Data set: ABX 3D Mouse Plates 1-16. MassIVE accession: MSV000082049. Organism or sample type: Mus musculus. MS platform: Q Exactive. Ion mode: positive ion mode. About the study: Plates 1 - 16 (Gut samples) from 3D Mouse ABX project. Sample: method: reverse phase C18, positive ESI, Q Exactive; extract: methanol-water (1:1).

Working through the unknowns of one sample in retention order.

{"title": "S1", "parent_mz": 462.2700, "charge_state": "1+", "rt_seconds": 205, "peaks": [[86.097, 100.0], [70.065, 54.0], [72.081, 49.8], [126.022, 46.1], [120.081, 37.5], [337.252, 23.6], [84.081, 23.0], [462.267, 19.6, "precursor"], [319.242, 19.1], [89.060, 18.4, "C4H9O2+"], [227.143, 17.2, "C16H19O+"], [129.102, 15.1], [209.133, 14.5, "C16H17+"], [199.148, 9.8, "C15H19+"], [110.071, 9.5], [133.086, 8.8, "C6H13O3+"], [84.045, 8.7], [102.055, 7.9], [104.053, 6.8], [55.055, 6.3, "C4H7+"], [159.116, 5.7, "C12H15+"], [74.060, 5.3], [201.121, 5.0], [213.165, 5.0, "C16H21+"], [69.070, 4.7, "C5H9+"], [337.365, 4.6], [227.180, 4.5, "C17H23+"], [87.055, 4.5]]}
Interpretation: Tentative composition C22H40NO9+. The call may need more than this one scan. Confidence 0.59.

{"title": "S2", "parent_mz": 811.4326, "charge_state": "1+", "rt_seconds": 208, "peaks": [[86.097, 100.0, "C5H12N+"], [70.065, 77.0, "C4H8N+"], [136.076, 44.1, "C8H10NO+"], [84.081, 29.9, "C5H10N+"], [72.081, 23.8, "C4H10N+"], [129.102, 21.1, "C6H13N2O+"], [104.053, 15.4], [130.086, 15.1, "C6H12NO2+"], [84.044, 9.4, "C4H6NO+"], [120.081, 8.9, "C8H10N+"], [110.071, 8.5, "C5H8N3+"], [147.113, 8.3, "C6H15N2O2+"], [87.055, 7.9, "C3H7N2O+"], [56.050, 7.5, "C3H6N+"], [74.060, 5.9, "C3H8NO+"], [125.025, 4.8], [167.043, 4.6], [416.653, 4.4], [201.122, 4.4], [260.113, 4.2]]}
Interpretation: Ion C38H60N8NaO10+, likely [M+Na]+ of C38H60N8O10; structure open. Class: Polypeptides. Another ion of the same compound would help confirm this. Confidence 0.89.

{"title": "S3", "parent_mz": 754.4120, "charge_state": "1+", "rt_seconds": 213, "peaks": [[70.066, 100.0, "C4H8N+"], [86.097, 79.6, "C5H12N+"], [72.081, 52.3, "C4H10N+"], [120.081, 33.9, "C8H10N+"], [84.081, 30.7, "C5H10N+"], [129.102, 29.1, "C6H13N2O+"], [754.409, 24.5, "precursor"], [84.045, 21.5, "C4H6NO+"], [110.071, 19.9, "C5H8N3+"], [136.076, 19.1, "C8H10NO+"], [425.216, 8.0], [101.071, 6.5, "C4H9N2O+"], [104.053, 6.3], [155.082, 5.7, "C7H11N2O2+"], [74.060, 5.6, "C3H8NO+"], [169.098, 5.2, "C8H13N2O2+"], [432.839, 5.2], [640.719, 4.8], [55.055, 4.5, "C4H7+"], [56.050, 4.5, "C3H6N+"], [102.055, 4.4, "C4H8NO2+"]]}
Interpretation: Ion C36H57N7NaO9+, likely [M+Na]+ of C36H57N7O9; structure open. Another ion of the same compound would help confirm this. Confidence 0.84.

{"title": "S4", "parent_mz": 465.1999, "charge_state": "1+", "rt_seconds": 213, "peaks": [[465.201, 100.0, "precursor"], [86.097, 24.8, "C5H12N+"], [70.065, 12.3, "C4H8N+"], [120.080, 7.8, "C8H10N+"], [84.081, 7.2, "C5H10N+"], [129.102, 6.3, "C6H13N2O+"], [72.081, 5.5, "C4H10N+"], [84.044, 5.5, "C4H6NO+"], [110.071, 4.7], [87.100, 2.6], [56.050, 1.8, "C3H6N+"], [102.055, 1.4, "C4H8NO2+"], [316.074, 1.3], [131.081, 1.3, "C5H11N2O2+"], [314.879, 1.3], [60.045, 1.3, "C2H6NO+"], [450.181, 1.2], [152.097, 1.2], [56.926, 1.1], [128.018, 1.1, "CH6NO6+"]]}
Interpretation: Ion C24H30N2NaO6+, likely [M+Na]+ of C24H30N2O6; structure open. Class: Cinnamic acids and derivatives. Another ion of the same compound would help confirm this. Confidence 0.88.

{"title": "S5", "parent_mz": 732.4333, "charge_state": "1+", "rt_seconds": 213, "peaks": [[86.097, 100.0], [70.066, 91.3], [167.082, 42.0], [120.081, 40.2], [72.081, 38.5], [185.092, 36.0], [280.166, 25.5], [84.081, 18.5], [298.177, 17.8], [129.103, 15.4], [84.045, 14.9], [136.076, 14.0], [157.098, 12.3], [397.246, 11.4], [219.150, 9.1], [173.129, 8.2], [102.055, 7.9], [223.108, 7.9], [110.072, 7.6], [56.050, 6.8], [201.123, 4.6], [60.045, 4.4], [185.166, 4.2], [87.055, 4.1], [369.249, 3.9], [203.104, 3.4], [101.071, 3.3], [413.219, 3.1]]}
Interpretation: Fragments with one fitting formula: 173.129 C8H17N2O2+, 167.082 C8H11N2O2+, 157.098 C7H13N2O2+, 136.076 C8H10NO+, 129.103 C6H13N2O+, 120.081 C8H10N+, 110.072 C5H8N3+, 102.055 C4H8NO2+, 86.097 C5H12N+, 84.081 C5H10N+, 84.045 C4H6NO+, 72.081 C4H10N+, 70.066 C4H8N+, 56.050 C3H6N+. Often a marker: 120.081 (phenylalanine immonium), 86.097 (leucine or isoleucine immonium), 84.081 (lysine or pipecolate immonium); isomers are possible. No formula scored well. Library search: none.

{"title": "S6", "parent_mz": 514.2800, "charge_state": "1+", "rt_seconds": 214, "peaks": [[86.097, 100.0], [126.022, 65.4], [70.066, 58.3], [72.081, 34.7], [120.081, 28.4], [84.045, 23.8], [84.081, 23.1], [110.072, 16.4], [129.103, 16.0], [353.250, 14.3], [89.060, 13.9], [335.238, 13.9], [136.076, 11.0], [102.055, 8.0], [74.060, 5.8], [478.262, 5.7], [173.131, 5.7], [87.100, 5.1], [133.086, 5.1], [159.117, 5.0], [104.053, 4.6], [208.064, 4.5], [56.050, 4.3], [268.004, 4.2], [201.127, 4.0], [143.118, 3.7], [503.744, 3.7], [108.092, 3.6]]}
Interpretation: Fragments with one fitting formula: 159.117 C12H15+, 133.086 C6H13O3+, 129.103 C6H13N2O+, 120.081 C8H10N+, 110.072 C5H8N3+, 102.055 C4H8NO2+, 89.060 C4H9O2+, 86.097 C5H12N+, 84.081 C5H10N+, 84.045 C4H6NO+, 74.060 C3H8NO+, 72.081 C4H10N+, 70.066 C4H8N+. Often a marker: 120.081 (phenylalanine immonium), 110.072 (histidine immonium), 86.097 (leucine or isoleucine immonium); isomers are possible. No formula scored well. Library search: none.

{"title": "S7", "parent_mz": 433.1741, "charge_state": "1+", "rt_seconds": 214, "peaks": [[433.174, 100.0, "precursor"], [86.097, 19.2, "C5H12N+"], [70.065, 10.4, "C4H8N+"], [120.081, 6.6, "C8H10N+"], [84.081, 5.3, "C5H10N+"], [72.081, 4.9, "C4H10N+"], [129.103, 1.8, "C6H13N2O+"], [110.071, 1.5], [84.045, 1.4, "C4H6NO+"], [257.123, 1.4], [175.119, 1.3], [74.060, 1.2, "C3H8NO+"], [190.817, 1.1], [69.070, 1.1, "C5H9+"], [177.132, 1.1], [201.122, 1.1], [300.168, 1.1]]}
Interpretation: Tentative composition C23H26N2NaO5+. Confidence 0.70.

{"title": "S8", "parent_mz": 643.1369, "charge_state": "1+", "rt_seconds": 216, "peaks": [[86.097, 100.0, "C5H12N+"], [333.063, 65.9], [70.066, 54.7, "C4H8N+"], [72.081, 42.6, "C4H10N+"], [120.081, 39.2, "C8H10N+"], [129.102, 35.3, "C6H13N2O+"], [84.081, 27.4, "C5H10N+"], [84.045, 21.4, "C4H6NO+"], [110.071, 16.3, "C5H8N3+"], [136.076, 12.5, "C8H10NO+"], [102.055, 9.5, "C4H8NO2+"], [87.055, 6.0, "C3H7N2O+"], [74.060, 6.0, "C3H8NO+"], [101.071, 5.2, "C4H9N2O+"], [157.133, 5.1, "C8H17N2O+"], [56.050, 4.8, "C3H6N+"], [69.070, 4.4, "C5H9+"], [121.084, 3.6], [127.051, 3.6], [201.124, 3.6], [159.093, 3.3], [104.053, 3.1], [512.016, 3.0], [155.081, 2.9], [531.761, 2.8], [91.931, 2.8], [185.128, 2.8], [429.672, 2.8]]}
Interpretation: [2M+Na]+ of C12H14N4O4S, probably Sulfadimethoxine, COc1cc(NS(=O)(=O)c2ccc(N)cc2)nc(OC)n1. Class: Benzene and substituted derivatives. Another ion of the same compound would help confirm this. Confidence 0.74.

{"title": "S9", "parent_mz": 463.1843, "charge_state": "1+", "rt_seconds": 218, "peaks": [[463.185, 100.0, "precursor"], [126.022, 14.2], [86.097, 5.0, "C5H12N+"], [337.253, 4.6], [319.243, 4.5], [227.143, 3.0, "C16H19O+"], [208.065, 2.9], [209.133, 2.7, "C16H17+"], [159.117, 2.5, "C12H15+"], [287.137, 2.5, "C14H20N2NaO3+"], [213.165, 2.5, "C16H21+"], [199.037, 2.4, "C10H8NaO3+"], [338.256, 2.3], [199.149, 2.1, "C15H19+"], [227.179, 1.9, "C17H23+"], [70.065, 1.7, "C4H8N+"], [72.081, 1.6, "C4H10N+"], [84.081, 1.6, "C5H10N+"], [145.101, 1.5, "C11H13+"], [95.085, 1.5, "C7H11+"], [133.101, 1.4, "C10H13+"], [448.161, 1.4], [81.070, 1.4, "C6H9+"], [157.101, 1.3, "C12H13+"], [210.136, 1.3], [320.246, 1.2], [211.148, 1.2, "C16H19+"], [105.070, 1.2, "C8H9+"]]}
Interpretation: Tentatively Diferuloyl putrescine, COc1cc(C=CC(=O)NCCCCNC(=O)C=Cc2ccc(O)c(OC)c2)ccc1O (C24H28N2O6, [M+Na]+). Confidence 0.68.
Chance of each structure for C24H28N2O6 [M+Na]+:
Diferuloyl putrescine, COc1cc(C=CC(=O)NCCCCNC(=O)C=Cc2ccc(O)c(OC)c2)ccc1O, p=0.68
COc1ccc(C=CC(=O)NCCCCNC(=O)C=Cc2ccc(OC)c(O)c2)cc1O, p=0.04
none of these, p=0.28

{"title": "S10", "parent_mz": 803.4678, "charge_state": "1+", "rt_seconds": 220, "peaks": [[86.097, 100.0, "C5H12N+"], [70.066, 94.3, "C4H8N+"], [120.081, 82.1, "C8H10N+"], [167.082, 55.2, "C8H11N2O2+"], [185.092, 45.2, "C8H13N2O3+"], [72.081, 35.0, "C4H10N+"], [280.166, 30.3, "C14H22N3O3+"], [298.176, 24.6, "C14H24N3O4+"], [171.113, 21.3, "C8H15N2O2+"], [143.118, 19.9, "C7H15N2O+"], [84.081, 17.2, "C5H10N+"], [157.097, 14.6, "C7H13N2O2+"], [129.102, 13.8, "C6H13N2O+"], [397.247, 10.9, "C20H29N8O+"], [486.295, 10.8], [84.045, 9.9, "C4H6NO+"], [173.129, 9.2, "C8H17N2O2+"], [314.150, 9.1, "C17H20N3O3+"], [185.165, 7.2, "C10H21N2O+"], [110.072, 7.0, "C5H8N3+"], [318.181, 6.8, "C17H24N3O3+"], [136.076, 6.3, "C8H10NO+"], [245.128, 6.2, "C14H17N2O2+"], [369.248, 5.9, "C17H37O8+"], [201.123, 4.0], [270.180, 3.9], [189.124, 3.8], [332.161, 3.8]]}
Interpretation: Tentative composition C39H63N8O10+. Confidence 0.59.

{"title": "S11", "parent_mz": 411.1900, "charge_state": "1+", "rt_seconds": 221, "peaks": [[177.055, 100.0, "C10H9O3+ feruloyl acylium"], [147.044, 38.4, "C9H7O2+ coumaroyl acylium"], [145.029, 25.8, "C9H5O2+"], [235.145, 25.0, "C13H19N2O2+ (*NCCCCNC(=O)C=Cc1ccc(O)cc1)"], [265.155, 19.1, "C14H21N2O3+"], [218.118, 5.3, "C13H16NO2+ (*CCCCNC(=O)C=Cc1ccc(O)cc1)"], [248.128, 4.6, "C14H18NO3+ (*CCCCNC(=O)C=Cc1ccc(O)c(OC)c1)"], [72.081, 4.3, "C4H10N+"], [89.107, 3.8], [120.081, 3.4], [178.059, 3.0], [86.097, 2.2]]}
Interpretation: [M+H]+ of C23H26N2O5, probably COc1cc(C=CC(=O)NCCCCNC(=O)C=Cc2ccc(O)cc2)ccc1O. Class: Cinnamic acids and derivatives. Confidence 0.73.
Chance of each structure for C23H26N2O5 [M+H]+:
COc1cc(C=CC(=O)NCCCCNC(=O)C=Cc2ccc(O)cc2)ccc1O, p=0.73
Coumaroyl feruloylputrescine, COc1cc(C=CC(=O)N(CCCCN)C(=O)C=Cc2ccc(O)cc2)ccc1O, p=0.04
none of these, p=0.23

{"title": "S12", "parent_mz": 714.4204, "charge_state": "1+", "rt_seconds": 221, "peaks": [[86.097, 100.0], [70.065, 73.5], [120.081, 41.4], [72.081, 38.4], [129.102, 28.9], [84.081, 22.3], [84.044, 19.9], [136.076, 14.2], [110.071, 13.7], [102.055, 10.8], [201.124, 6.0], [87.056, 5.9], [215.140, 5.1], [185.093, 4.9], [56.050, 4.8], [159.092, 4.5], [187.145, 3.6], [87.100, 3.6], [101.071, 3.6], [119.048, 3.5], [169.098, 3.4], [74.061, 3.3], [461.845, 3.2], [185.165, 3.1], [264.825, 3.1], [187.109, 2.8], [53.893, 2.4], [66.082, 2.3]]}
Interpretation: Fragments with one fitting formula: 136.076 C8H10NO+, 129.102 C6H13N2O+, 120.081 C8H10N+, 110.071 C5H8N3+, 102.055 C4H8NO2+, 87.056 C3H7N2O+, 86.097 C5H12N+, 84.081 C5H10N+, 84.044 C4H6NO+, 72.081 C4H10N+, 70.065 C4H8N+. Often a marker: 120.081 (phenylalanine immonium), 86.097 (leucine or isoleucine immonium), 84.081 (lysine or pipecolate immonium); isomers are possible. No formula scored well. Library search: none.

{"title": "S13", "parent_mz": 745.4246, "charge_state": "1+", "rt_seconds": 222, "peaks": [[86.097, 100.0, "C5H12N+"], [272.176, 45.3, "C16H22N3O+"], [159.092, 40.0, "C10H11N2+"], [255.149, 27.2, "C16H19N2O+"], [70.065, 20.4, "C4H8N+"], [269.161, 19.4], [297.156, 19.1], [187.087, 17.1, "C11H11N2O+"], [200.144, 14.1, "C14H18N+"], [130.065, 14.0, "C9H8N+"], [84.081, 13.9, "C5H10N+"], [129.102, 12.7, "C6H13N2O+"], [227.155, 12.6, "C15H19N2+"], [315.167, 11.8, "C13H23N4O5+"], [170.060, 10.7, "C11H8NO+"], [173.129, 10.6, "C8H17N2O2+"], [202.082, 10.3, "C7H12N3O4+"], [72.081, 9.5, "C4H10N+"], [300.171, 9.0, "C17H22N3O2+"], [144.081, 8.8, "C10H10N+"], [155.118, 8.0, "C8H15N2O+"], [287.171, 7.9, "C12H23N4O4+"], [141.102, 7.3, "C7H13N2O+"], [184.072, 7.0, "C7H10N3O3+"], [84.044, 6.5, "C4H6NO+"], [245.186, 6.4, "C12H25N2O3+"], [110.071, 6.0, "C5H8N3+"], [120.081, 5.2, "C8H10N+"]]}
Interpretation: Tentative composition C36H57N8O9+. Confidence 0.53.

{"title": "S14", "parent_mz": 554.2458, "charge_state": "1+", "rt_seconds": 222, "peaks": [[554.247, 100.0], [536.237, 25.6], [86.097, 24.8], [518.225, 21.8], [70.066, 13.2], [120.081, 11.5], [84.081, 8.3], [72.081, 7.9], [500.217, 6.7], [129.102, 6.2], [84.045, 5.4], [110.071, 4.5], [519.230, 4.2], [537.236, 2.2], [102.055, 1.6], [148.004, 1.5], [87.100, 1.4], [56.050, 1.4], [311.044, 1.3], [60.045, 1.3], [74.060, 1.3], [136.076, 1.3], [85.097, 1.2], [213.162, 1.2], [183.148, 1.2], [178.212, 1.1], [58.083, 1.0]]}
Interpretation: Precursor loses H2O to 536.237, 2 H2O to 518.225. Fragments with one fitting formula: 129.102 C6H13N2O+, 120.081 C8H10N+, 110.071 C5H8N3+, 102.055 C4H8NO2+, 86.097 C5H12N+, 84.081 C5H10N+, 84.045 C4H6NO+, 74.060 C3H8NO+, 72.081 C4H10N+, 70.066 C4H8N+. Often a marker: 120.081 (phenylalanine immonium), 110.071 (histidine immonium), 86.097 (leucine or isoleucine immonium); isomers are possible. Candidate ion formulas, none certain: C27H37N3NaO8+, score 0.18. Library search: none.

{"title": "S15", "parent_mz": 565.3963, "charge_state": "1+", "rt_seconds": 222, "peaks": [[565.396, 100.0, "precursor"], [86.097, 53.3, "C5H12N+"], [70.066, 43.1, "C4H8N+"], [120.081, 23.3, "C8H10N+"], [158.093, 21.9, "C6H12N3O2+"], [72.081, 21.9, "C4H10N+"], [175.119, 14.1, "C6H15N4O2+"], [84.081, 13.5, "C5H10N+"], [129.102, 13.4, "C6H13N2O+"], [116.071, 5.8, "C5H10NO2+"], [112.087, 5.6, "C5H10N3+"], [110.071, 5.4, "C5H8N3+"], [84.045, 5.2, "C4H6NO+"], [136.076, 3.7, "C8H10NO+"], [397.786, 3.6], [115.087, 3.4, "C5H11N2O+"], [222.126, 3.3], [143.118, 3.2, "C7H15N2O+"], [284.871, 3.0], [74.061, 2.7, "C3H8NO+"], [52.912, 2.2]]}
Interpretation: Tentatively Arg-CA, CC(CCC(=O)NC(CCCNC(=N)N)C(=O)O)C1CCC2C3C(O)CC4CC(O)CCC4(C)C3CC(O)C12C or a related isomer (C30H52N4O6, [M+H]+). Class: Steroids and steroid derivatives. Confidence 0.64.

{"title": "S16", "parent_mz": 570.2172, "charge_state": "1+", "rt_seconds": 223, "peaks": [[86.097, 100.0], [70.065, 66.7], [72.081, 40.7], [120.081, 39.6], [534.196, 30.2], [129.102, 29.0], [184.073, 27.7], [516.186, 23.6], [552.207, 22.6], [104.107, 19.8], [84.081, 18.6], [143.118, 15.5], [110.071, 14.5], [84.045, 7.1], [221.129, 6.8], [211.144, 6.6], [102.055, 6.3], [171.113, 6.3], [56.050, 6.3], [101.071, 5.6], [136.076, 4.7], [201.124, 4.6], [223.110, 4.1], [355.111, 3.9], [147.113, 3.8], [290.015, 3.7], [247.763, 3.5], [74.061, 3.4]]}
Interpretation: Precursor loses H2O to 552.207, 2 H2O to 534.196, 3 H2O to 516.186. Fragments with one fitting formula: 171.113 C8H15N2O2+, 143.118 C7H15N2O+, 129.102 C6H13N2O+, 120.081 C8H10N+, 110.071 C5H8N3+, 104.107 C5H14NO+, 102.055 C4H8NO2+, 101.071 C4H9N2O+, 86.097 C5H12N+, 84.081 C5H10N+, 84.045 C4H6NO+, 72.081 C4H10N+, 70.065 C4H8N+, 56.050 C3H6N+. Often a marker: 120.081 (phenylalanine immonium), 104.107 (choline), 84.081 (lysine or pipecolate immonium); isomers are possible. Candidate ion formulas, none certain: C25H33N5NaO9+, score 0.31; C31H32N5O4S+, score 0.17. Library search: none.

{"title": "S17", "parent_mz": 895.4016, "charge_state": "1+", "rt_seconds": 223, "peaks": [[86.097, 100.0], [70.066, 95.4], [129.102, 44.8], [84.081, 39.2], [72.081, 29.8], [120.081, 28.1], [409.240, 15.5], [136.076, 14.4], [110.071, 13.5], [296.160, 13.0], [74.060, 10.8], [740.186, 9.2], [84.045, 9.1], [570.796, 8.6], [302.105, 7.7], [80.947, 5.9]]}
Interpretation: Fragments with one fitting formula: 136.076 C8H10NO+, 129.102 C6H13N2O+, 120.081 C8H10N+, 110.071 C5H8N3+, 86.097 C5H12N+, 84.081 C5H10N+, 84.045 C4H6NO+, 74.060 C3H8NO+, 72.081 C4H10N+, 70.066 C4H8N+. Often a marker: 120.081 (phenylalanine immonium), 86.097 (leucine or isoleucine immonium), 84.081 (lysine or pipecolate immonium); isomers are possible. No formula scored well. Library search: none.

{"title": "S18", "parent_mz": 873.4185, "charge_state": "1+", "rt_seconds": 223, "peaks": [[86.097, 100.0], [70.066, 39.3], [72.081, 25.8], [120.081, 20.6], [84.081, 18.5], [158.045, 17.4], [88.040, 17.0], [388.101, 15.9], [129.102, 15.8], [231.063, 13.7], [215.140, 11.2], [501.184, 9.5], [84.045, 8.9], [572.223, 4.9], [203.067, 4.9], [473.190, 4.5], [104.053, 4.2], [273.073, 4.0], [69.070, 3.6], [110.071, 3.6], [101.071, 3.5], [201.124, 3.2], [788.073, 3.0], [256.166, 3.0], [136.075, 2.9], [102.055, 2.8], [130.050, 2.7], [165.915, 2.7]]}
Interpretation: Fragments with one fitting formula: 129.102 C6H13N2O+, 120.081 C8H10N+, 88.040 C3H6NO2+, 86.097 C5H12N+, 84.081 C5H10N+, 84.045 C4H6NO+, 72.081 C4H10N+, 70.066 C4H8N+. Often a marker: 120.081 (phenylalanine immonium), 86.097 (leucine or isoleucine immonium), 84.081 (lysine or pipecolate immonium); isomers are possible. No formula scored well. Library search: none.

{"title": "S19", "parent_mz": 319.2414, "charge_state": "1+", "rt_seconds": 224, "peaks": [[319.243, 100.0, "precursor"], [209.133, 15.4, "C16H17+"], [223.149, 14.2, "C17H19+ loss of C7H12"], [263.180, 6.2, "C20H23+ loss of C4H8"], [81.070, 6.1, "C6H9+"], [159.117, 5.7, "C12H15+"], [277.194, 4.6], [93.070, 4.4, "C7H9+"], [249.163, 4.0, "C19H21+ loss of C5H10"], [225.163, 3.8, "C17H21+ loss of C7H10"], [173.092, 3.4], [202.969, 3.0], [145.892, 2.7], [67.054, 2.6, "C5H7+"], [63.056, 2.2]]}
Interpretation: Tentative composition C24H31+. This scan alone may not settle the call. Confidence 0.67.
